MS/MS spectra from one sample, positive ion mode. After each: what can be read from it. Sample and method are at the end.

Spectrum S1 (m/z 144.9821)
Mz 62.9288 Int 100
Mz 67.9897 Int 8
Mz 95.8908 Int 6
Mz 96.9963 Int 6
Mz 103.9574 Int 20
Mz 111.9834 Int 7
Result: Reads as inorganic or metal-containing ion. This scan alone may not settle the call. Estimated probability 0.54. Retention time: 21 s.

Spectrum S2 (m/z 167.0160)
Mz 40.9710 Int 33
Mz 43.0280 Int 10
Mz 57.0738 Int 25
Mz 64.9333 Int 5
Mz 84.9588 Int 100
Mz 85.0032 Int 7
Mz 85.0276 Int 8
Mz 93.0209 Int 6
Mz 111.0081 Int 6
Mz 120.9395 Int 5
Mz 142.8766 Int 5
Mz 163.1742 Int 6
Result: Reads as inorganic or metal-containing ion. This scan alone may not settle the call. Estimated probability 0.75. Retention time: 21 s.

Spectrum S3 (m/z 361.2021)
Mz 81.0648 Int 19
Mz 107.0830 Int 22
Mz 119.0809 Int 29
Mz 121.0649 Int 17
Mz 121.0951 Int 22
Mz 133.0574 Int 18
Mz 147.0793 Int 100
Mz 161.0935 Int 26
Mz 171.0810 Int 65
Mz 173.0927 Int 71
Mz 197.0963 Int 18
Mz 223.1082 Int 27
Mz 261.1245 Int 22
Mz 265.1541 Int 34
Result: Ion C21H29O5+, likely [M+H]+ of C21H28O5; structure open. Some main peaks are unassigned, so the spectrum may be mixed. Retention time: 41 s.

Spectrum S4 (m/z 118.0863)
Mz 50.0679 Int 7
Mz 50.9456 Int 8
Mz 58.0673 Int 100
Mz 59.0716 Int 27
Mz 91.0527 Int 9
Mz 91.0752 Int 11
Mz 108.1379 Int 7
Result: The ion is C5H12NO2+. Some main peaks are unassigned, so the spectrum may be mixed. Retention time: 47 s.

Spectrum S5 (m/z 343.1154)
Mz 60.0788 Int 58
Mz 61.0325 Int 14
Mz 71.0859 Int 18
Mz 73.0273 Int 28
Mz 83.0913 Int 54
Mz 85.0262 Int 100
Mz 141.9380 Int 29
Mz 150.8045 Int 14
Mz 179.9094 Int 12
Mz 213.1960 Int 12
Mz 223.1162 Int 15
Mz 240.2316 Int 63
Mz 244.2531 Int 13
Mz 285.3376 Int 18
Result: Tentative composition C17H20NaO6+. This scan alone may not settle the call. Some main peaks are unassigned, so the spectrum may be mixed. Retention time: 49 s.

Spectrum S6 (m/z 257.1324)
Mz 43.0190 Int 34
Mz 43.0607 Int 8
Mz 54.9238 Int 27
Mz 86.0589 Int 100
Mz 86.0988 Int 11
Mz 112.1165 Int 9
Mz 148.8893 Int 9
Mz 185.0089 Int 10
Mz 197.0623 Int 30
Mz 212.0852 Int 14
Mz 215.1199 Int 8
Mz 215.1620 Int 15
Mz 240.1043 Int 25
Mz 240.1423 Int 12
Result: Neutral losses: NH3 to 240.1043. Retention time: 61 s.

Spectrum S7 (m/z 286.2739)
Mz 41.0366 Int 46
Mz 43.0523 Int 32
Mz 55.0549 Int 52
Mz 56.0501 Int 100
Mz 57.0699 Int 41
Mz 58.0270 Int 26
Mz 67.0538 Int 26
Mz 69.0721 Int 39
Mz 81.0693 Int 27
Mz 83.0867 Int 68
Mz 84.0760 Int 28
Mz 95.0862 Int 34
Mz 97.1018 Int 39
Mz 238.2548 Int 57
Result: Tentatively the lipid SPB 17:1;O2 (C17H35NO2, [M+H]+). Retention time: 71 s.

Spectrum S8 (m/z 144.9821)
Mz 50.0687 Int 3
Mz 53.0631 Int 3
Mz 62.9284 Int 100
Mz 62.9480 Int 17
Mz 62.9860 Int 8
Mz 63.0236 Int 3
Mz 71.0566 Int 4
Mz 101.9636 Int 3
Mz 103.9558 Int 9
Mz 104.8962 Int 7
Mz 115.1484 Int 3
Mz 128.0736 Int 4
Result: Reads as inorganic or metal-containing ion. Estimated probability 0.65. Retention time: 78 s.

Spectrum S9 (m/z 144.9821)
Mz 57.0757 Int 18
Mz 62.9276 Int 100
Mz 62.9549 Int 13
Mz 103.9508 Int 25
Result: Reads as inorganic or metal-containing ion. Estimated probability 0.65. Retention time: 86 s.

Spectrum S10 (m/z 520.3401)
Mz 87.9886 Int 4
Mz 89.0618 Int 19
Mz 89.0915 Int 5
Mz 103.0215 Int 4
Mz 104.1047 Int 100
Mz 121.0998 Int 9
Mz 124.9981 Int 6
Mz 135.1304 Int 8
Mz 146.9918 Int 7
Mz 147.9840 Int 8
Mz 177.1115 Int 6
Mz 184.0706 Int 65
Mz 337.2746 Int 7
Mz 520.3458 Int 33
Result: The ion is C26H51NO7P+. This scan alone may not settle the call. Some main peaks are unassigned, so the spectrum may be mixed. Retention time: 91 s.

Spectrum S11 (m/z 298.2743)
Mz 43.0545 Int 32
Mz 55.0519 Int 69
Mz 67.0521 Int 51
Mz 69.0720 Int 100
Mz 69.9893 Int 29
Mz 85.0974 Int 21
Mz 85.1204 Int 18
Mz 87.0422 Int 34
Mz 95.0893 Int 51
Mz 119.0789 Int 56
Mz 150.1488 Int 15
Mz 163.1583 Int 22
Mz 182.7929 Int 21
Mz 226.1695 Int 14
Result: The ion is C18H36NO2+. Some main peaks are unassigned, so the spectrum may be mixed. Retention time: 92 s.

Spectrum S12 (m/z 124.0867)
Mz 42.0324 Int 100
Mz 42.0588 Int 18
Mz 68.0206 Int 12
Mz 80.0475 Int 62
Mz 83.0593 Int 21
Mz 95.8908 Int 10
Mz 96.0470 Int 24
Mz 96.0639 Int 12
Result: The ion is C6H10N3+. This scan alone may not settle the call. Some main peaks are unassigned, so the spectrum may be mixed. Retention time: 95 s.

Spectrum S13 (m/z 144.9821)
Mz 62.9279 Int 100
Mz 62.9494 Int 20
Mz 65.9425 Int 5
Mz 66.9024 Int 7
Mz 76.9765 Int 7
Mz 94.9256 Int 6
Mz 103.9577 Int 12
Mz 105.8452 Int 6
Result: Reads as inorganic or metal-containing ion. This scan alone may not settle the call. Estimated probability 0.73. Retention time: 102 s.

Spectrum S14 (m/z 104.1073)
Mz 44.0481 Int 24
Mz 45.0334 Int 100 C2H5O+ loss of C3H9N
Mz 45.0545 Int 28
Mz 45.0686 Int 13
Mz 58.0657 Int 68 C3H8N+ loss of C2H6O
Mz 60.0834 Int 26
Mz 65.0038 Int 7
Mz 86.0171 Int 8
Result: The ion is C5H14NO+. This scan alone may not settle the call. Estimated probability 0.97. Retention time: 109 s.

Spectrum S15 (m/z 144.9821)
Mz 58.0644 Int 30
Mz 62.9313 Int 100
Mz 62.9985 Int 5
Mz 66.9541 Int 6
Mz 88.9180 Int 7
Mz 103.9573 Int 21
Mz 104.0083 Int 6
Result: Reads as inorganic or metal-containing ion. Estimated probability 0.80. Retention time: 109 s.

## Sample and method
Preparation in this study: Urine frozen at -80 C; analysed by Q-TOF LC-MS/MS in positive mode; pooled group samples injected at two volumes.
This injection: method: Q-TOF LC-MS/MS positive mode; run type: pooled QC
Dataset: Metabolomics Workbench ST000329 - GNPS - Minimal change disease and focal segmental sclerosis in urine
MassIVE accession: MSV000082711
